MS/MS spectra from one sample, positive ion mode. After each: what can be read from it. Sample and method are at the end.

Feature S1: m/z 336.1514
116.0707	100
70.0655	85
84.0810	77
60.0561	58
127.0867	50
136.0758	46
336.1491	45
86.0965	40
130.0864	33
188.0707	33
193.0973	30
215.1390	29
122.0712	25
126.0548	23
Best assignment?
Small ions: 116.0707 C5H10NO2+, 86.0965 C5H12N+, 84.0810 C5H10N+, 70.0655 C4H8N+. Often a marker: 86.0965 (leucine or isoleucine immonium), 84.0810 (lysine or pipecolate immonium), 70.0655 (proline immonium); isomers are possible. Tentative formulas, best first: C17H20F2N3O2+ (86% of fragment height). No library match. It comes off at 1.1 min.

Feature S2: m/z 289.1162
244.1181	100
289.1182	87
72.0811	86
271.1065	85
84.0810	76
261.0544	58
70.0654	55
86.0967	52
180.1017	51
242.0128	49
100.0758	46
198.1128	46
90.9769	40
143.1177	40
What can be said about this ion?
Neutral losses: H2O to 271.1065. Small ions: 86.0967 C5H12N+, 84.0810 C5H10N+, 72.0811 C4H10N+, 70.0654 C4H8N+. Often a marker: 86.0967 (leucine or isoleucine immonium), 84.0810 (lysine or pipecolate immonium), 70.0654 (proline immonium); isomers are possible. No confident formula. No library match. It comes off at 1.1 min.

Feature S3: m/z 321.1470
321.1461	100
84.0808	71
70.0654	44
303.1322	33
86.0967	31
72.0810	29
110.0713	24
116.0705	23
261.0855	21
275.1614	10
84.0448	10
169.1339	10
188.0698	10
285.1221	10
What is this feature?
Small ions: 116.0705 C5H10NO2+, 86.0967 C5H12N+, 84.0808 C5H10N+, 84.0448 C4H6NO+, 72.0810 C4H10N+, 70.0654 C4H8N+. Often a marker: 86.0967 (leucine or isoleucine immonium), 84.0808 (lysine or pipecolate immonium), 70.0654 (proline immonium); isomers are possible. No confident formula. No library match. It comes off at 1.1 min.

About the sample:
Species: Mus musculus
Acquired on: Q Exactive
Preparation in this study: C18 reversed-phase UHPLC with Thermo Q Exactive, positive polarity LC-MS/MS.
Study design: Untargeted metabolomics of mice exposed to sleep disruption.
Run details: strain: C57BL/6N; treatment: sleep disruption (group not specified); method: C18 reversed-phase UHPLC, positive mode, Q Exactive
Project: ONR MouseStudy
MassIVE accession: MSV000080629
